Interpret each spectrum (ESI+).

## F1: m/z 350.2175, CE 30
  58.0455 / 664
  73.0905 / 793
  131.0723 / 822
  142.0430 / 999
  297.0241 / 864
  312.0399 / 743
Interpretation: Tentative composition C16H32NO7+. A better scan would help confirm this. Some main peaks are unassigned, so the spectrum may be mixed. Eluted at 179 s.

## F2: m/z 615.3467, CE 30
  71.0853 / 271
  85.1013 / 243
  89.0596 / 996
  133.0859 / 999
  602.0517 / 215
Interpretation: Fragments with one fitting formula: 133.0859 C6H13O3+, 89.0596 C4H9O2+, 85.1013 C6H13+, 71.0853 C5H11+. No formula scored well. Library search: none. Eluted at 181 s.

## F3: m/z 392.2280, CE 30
  88.1120 / 999 "C5H14N+"
  97.0650 / 639 "C6H9O+"
  99.0440 / 554 "C5H7O2+"
  101.0598 / 538 "C5H9O2+"
  109.1010 / 594 "C8H13+"
  113.0595 / 508 "C6H9O2+"
  119.9371 / 502
  123.0805 / 538 "C8H11O+"
  149.0233 / 905 "C8H5O3+"
  228.2307 / 419
  342.7067 / 457
  386.8907 / 453
Interpretation: Tentative composition C18H34NO8+. A better scan would help confirm this. (p = 0.73). Eluted at 179 s.

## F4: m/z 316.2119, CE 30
  88.1118 / 480 "C5H14N+"
  102.0917 / 955 "C5H12NO+"
  111.0438 / 778 "C6H7O2+"
  316.2122 / 999 "precursor"
Interpretation: Tentative composition C16H30NO5+. (p = 0.51) The spectrum may be mixed. Eluted at 181 s.

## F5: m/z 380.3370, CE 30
  57.0697 / 848 "C4H9+"
  71.0855 / 999 "C5H11+"
  85.1007 / 591 "C6H13+"
  89.0596 / 946
  97.0648 / 527 "C6H9O+"
  109.0522 / 538
  138.0803 / 422
  191.1375 / 450
  195.1220 / 529 "C8H19O5+"
  267.1218 / 489
  290.9045 / 479
Interpretation: Tentatively 3,6,9,12-Tetraoxatetracosan-1-ol, CCCCCCCCCCCCOCCOCCOCCOCCO or a related isomer (C20H42O5, [M+NH4]+). Class: Organooxygen compounds. (p = 0.51) The spectrum may be mixed. Eluted at 180 s.
Possible structures for C20H42O5 [M+NH4]+ (probability): 3,6,9,12-Tetraoxatetracosan-1-ol, CCCCCCCCCCCCOCCOCCOCCOCCO: 51%; none of these: 49%

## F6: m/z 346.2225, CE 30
  56.9340 / 903
  74.0967 / 899 "C4H12N+"
  97.0641 / 953 "C6H9O+"
  101.0591 / 787 "C5H9O2+"
  113.0595 / 999 "C6H9O2+"
  123.0804 / 978 "C8H11O+"
Interpretation: Tentative composition C17H32NO6+. A better scan would help confirm this. (p = 0.88). Eluted at 181 s.

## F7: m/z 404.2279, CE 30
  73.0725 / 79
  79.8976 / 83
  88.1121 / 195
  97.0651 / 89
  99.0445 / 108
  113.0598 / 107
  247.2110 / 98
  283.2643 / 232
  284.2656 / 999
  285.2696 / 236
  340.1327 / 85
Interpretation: Fragments with one fitting formula: 113.0598 C6H9O2+, 97.0651 C6H9O+, 88.1121 C5H14N+. No formula scored well. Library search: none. The spectrum may be mixed. Eluted at 180 s.

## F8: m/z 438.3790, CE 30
  84.0464 / 339
  89.0597 / 999
  99.0443 / 370 "C5H7O2+"
  133.0857 / 829
  177.1133 / 433
  179.8816 / 370
  239.1490 / 649 "C10H23O6+"
Interpretation: Ion C23H52NO6+, likely [M+NH4]+ of C23H48O6; structure open. A better scan would help confirm this. (p = 0.92) The spectrum may be mixed. Eluted at 179 s.
Possible structures for C23H48O6 [M+NH4]+ (probability): 2-[2-[2-[2-(2-tridecoxyethoxy)ethoxy]ethoxy]ethoxy]ethanol, CCCCCCCCCCCCCOCCOCCOCCOCCOCCO: 30%; none of these: 70%

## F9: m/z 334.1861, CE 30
  69.0701 / 276 "C5H9+"
  81.0695 / 284 "C6H9+"
  97.0647 / 999 "C6H9O+"
  99.0438 / 318 "C5H7O2+"
  101.0595 / 668 "C5H9O2+"
  113.0600 / 689 "C6H9O2+"
  115.0754 / 399 "C6H11O2+"
  131.0703 / 448 "C6H11O3+"
  149.0598 / 275 "C9H9O2+"
  169.0864 / 271 "C9H13O3+"
  326.3706 / 261
Interpretation: Ion C15H28NO7+, likely [M+NH4]+ of C15H24O7; structure open. (p = 0.78). Eluted at 179 s.

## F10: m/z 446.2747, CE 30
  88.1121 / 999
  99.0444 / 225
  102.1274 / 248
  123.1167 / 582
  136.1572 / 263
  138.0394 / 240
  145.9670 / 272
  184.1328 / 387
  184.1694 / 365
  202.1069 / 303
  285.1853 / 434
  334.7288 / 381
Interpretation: Formula candidates: C22H40NO8+ (score 0.89, explains 71%). Assuming C22H40NO8+: assigned ions: 285.1853 C19H25O2+, 202.1069 C9H16NO4+, 184.1694 C11H22NO+, 184.1328 C10H18NO2+, 123.1167 C9H15+, 99.0444 C5H7O2+. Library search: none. The spectrum may be mixed. Eluted at 180 s.

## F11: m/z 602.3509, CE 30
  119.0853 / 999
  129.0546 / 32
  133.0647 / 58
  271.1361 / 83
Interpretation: Formula candidates: C34H52NO6S+ (score 0.79, explains 89%). Assuming C34H52NO6S+: peaks explained: 271.1361 C14H23O3S+, 133.0647 C9H9O+, 119.0853 C9H11+. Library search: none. Eluted at 179 s.

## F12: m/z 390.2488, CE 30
  60.0808 / 475 "C3H10N+"
  74.0969 / 438 "C4H12N+"
  88.1119 / 999 "C5H14N+"
  94.0166 / 412
  149.0240 / 917 "C8H5O3+"
  169.0867 / 432
  313.1818 / 392
Interpretation: Tentative composition C19H36NO7+. A better scan would help confirm this. (p = 0.82) The spectrum may be mixed. Eluted at 179 s.

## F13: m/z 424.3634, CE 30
  71.0856 / 999 "C5H11+"
  83.0854 / 443 "C6H11+"
  85.1007 / 584 "C6H13+"
  89.0597 / 719
  95.0858 / 535 "C7H11+"
  100.1119 / 407
  133.0866 / 681
  232.7661 / 408
  239.1489 / 428 "C10H23O6+"
  346.4218 / 364
Interpretation: Composition C22H50NO6+; not identified further. Class: Organooxygen compounds. A better scan would help confirm this. (p = 0.96) The spectrum may be mixed. Eluted at 180 s.

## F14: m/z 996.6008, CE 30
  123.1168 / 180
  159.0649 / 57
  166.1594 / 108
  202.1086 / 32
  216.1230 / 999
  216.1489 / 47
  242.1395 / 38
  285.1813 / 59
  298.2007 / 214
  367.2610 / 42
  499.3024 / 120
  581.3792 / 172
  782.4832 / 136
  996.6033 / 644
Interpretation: Fragments with one fitting formula: 159.0649 C7H11O4+, 123.1168 C9H15+. No formula scored well. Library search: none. Eluted at 181 s.

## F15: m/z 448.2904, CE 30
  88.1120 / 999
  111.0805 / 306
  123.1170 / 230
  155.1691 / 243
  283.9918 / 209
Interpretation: Formula candidates: C22H42NO8+ (score 0.71, explains 68%). Assuming C22H42NO8+: peaks explained: 123.1170 C9H15+, 111.0805 C7H11O+, 88.1120 C5H14N+. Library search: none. Eluted at 179 s.

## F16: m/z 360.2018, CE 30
  59.0602 / 619
  74.0967 / 653 "C4H12N+"
  88.1122 / 999 "C5H14N+"
  113.0592 / 512 "C6H9O2+"
  240.1026 / 435
  302.6990 / 436
Interpretation: Tentative composition C17H30NO7+. A better scan would help confirm this. (p = 0.83) The spectrum may be mixed. Eluted at 178 s.

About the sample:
Organism or sample type: Caenorhabditis elegans
Instrument: Thermo Orbitrap ID-X Tribrid
Genotype: osm-8(dr170) mutant
Method: positive mode lipidomics, C18
Time: day 1 adult
Material: whole worms (day 1 adults)
Medium: NGM plates with OP50, 51 mM NaCl
Sample: sample source: C.Elegans tissue
Study: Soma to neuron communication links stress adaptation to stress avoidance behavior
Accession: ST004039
